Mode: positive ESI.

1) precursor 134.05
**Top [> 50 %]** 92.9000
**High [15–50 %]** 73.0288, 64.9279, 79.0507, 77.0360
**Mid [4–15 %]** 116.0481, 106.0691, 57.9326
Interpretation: Likely inorganic or metal-containing ion. This scan alone may not settle the call. Estimated probability 0.78. RT = 5.9 min

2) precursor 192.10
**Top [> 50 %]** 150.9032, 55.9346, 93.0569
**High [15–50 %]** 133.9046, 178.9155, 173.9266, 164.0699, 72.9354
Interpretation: Likely inorganic or metal-containing ion. This scan alone may not settle the call. Estimated probability 0.78. The spectrum may be mixed. RT = 5.9 min

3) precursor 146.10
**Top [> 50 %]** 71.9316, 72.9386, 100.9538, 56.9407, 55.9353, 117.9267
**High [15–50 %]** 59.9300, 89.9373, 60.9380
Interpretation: Likely inorganic or metal-containing ion. Estimated probability 0.80. RT = 5.9 min

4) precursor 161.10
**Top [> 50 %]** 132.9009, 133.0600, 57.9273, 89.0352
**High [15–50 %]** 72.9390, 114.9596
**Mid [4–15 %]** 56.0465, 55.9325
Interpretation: Likely inorganic or metal-containing ion. This scan alone may not settle the call. Estimated probability 0.78. RT = 5.9 min

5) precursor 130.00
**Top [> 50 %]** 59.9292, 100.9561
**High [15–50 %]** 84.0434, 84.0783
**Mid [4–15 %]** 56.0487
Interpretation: Likely inorganic or metal-containing ion. This scan alone may not settle the call. Estimated probability 0.78. RT = 5.9 min

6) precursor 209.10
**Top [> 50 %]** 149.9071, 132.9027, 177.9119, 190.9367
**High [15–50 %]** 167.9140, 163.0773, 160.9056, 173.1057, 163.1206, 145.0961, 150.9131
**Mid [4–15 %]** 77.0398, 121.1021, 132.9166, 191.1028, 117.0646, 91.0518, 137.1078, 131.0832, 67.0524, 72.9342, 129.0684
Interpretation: Likely inorganic or metal-containing ion. Estimated probability 0.80. RT = 5.9 min

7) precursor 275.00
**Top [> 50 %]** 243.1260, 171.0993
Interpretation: Likely inorganic or metal-containing ion. This scan alone may not settle the call. Estimated probability 0.78. RT = 5.9 min

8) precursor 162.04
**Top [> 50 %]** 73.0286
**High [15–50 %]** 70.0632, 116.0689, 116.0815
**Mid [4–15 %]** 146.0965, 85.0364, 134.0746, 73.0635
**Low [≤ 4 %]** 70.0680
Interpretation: Fragments with one fitting formula: 73.0286 C3H5O2+. RT = 5.9 min

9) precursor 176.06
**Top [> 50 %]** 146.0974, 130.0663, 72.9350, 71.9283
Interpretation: Likely inorganic or metal-containing ion. This scan alone may not settle the call. Estimated probability 0.78. RT = 5.9 min

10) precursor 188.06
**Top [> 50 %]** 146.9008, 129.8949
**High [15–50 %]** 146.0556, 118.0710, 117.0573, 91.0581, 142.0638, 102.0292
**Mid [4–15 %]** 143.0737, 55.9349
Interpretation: Likely inorganic or metal-containing ion. This scan alone may not settle the call. Estimated probability 0.78. RT = 5.9 min

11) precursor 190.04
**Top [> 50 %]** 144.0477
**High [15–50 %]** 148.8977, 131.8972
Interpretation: Likely inorganic or metal-containing ion. This scan alone may not settle the call. Estimated probability 0.78. RT = 5.9 min

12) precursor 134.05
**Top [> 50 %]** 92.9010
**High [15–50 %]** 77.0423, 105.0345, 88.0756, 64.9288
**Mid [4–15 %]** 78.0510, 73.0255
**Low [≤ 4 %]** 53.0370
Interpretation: Likely inorganic or metal-containing ion. This scan alone may not settle the call. Estimated probability 0.78. RT = 5.9 min

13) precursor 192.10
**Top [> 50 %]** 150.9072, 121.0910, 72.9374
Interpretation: Likely inorganic or metal-containing ion. This scan alone may not settle the call. Estimated probability 0.78. RT = 5.9 min

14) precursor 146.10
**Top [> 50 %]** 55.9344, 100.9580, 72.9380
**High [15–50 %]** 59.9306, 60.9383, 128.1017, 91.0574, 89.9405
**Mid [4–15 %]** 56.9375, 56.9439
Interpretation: Likely inorganic or metal-containing ion. Estimated probability 0.80. The spectrum may be mixed. RT = 5.9 min

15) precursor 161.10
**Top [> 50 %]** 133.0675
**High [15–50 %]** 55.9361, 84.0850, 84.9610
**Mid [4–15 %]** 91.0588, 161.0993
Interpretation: Likely inorganic or metal-containing ion. This scan alone may not settle the call. Estimated probability 0.78. RT = 5.9 min

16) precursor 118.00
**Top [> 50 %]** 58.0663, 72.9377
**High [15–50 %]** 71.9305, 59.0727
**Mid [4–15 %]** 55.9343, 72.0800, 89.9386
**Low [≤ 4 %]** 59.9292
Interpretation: Likely inorganic or metal-containing ion. Estimated probability 0.80. RT = 5.9 min

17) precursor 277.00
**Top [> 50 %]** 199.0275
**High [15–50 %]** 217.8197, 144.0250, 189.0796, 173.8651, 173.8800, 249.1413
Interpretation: Likely inorganic or metal-containing ion. This scan alone may not settle the call. Estimated probability 0.78. RT = 5.9 min

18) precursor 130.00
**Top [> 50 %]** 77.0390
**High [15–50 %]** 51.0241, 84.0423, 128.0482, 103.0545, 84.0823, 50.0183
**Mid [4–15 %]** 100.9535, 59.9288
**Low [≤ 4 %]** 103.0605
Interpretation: Likely inorganic or metal-containing ion. This scan alone may not settle the call. Estimated probability 0.78. RT = 5.9 min

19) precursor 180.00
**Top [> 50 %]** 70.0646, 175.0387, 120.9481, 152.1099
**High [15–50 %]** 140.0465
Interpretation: Likely inorganic or metal-containing ion. This scan alone may not settle the call. Estimated probability 0.78. RT = 5.9 min

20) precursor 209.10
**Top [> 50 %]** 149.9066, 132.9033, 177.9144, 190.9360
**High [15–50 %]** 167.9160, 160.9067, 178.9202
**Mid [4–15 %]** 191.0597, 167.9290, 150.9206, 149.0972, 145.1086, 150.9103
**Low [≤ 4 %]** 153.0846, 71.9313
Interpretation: Likely inorganic or metal-containing ion. Estimated probability 0.80. RT = 5.9 min

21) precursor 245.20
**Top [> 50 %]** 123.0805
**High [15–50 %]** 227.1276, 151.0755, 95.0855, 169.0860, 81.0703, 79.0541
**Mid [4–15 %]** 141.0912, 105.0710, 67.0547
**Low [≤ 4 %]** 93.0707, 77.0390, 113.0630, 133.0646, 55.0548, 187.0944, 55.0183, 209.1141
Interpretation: Fragments with one fitting formula: 95.0855 C7H11+, 81.0703 C6H9+, 79.0541 C6H7+. RT = 6.0 min

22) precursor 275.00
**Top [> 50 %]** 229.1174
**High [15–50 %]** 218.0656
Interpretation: Likely inorganic or metal-containing ion. This scan alone may not settle the call. Estimated probability 0.78. RT = 6.0 min

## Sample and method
Organism: Mus musculus
Mass spectrometer: ABI Sciex 5600 TripleTOF
Treatment: none (chow diet)
Genotype: Ahr heterozygous (Ahr+/-)
Material: serum
Title: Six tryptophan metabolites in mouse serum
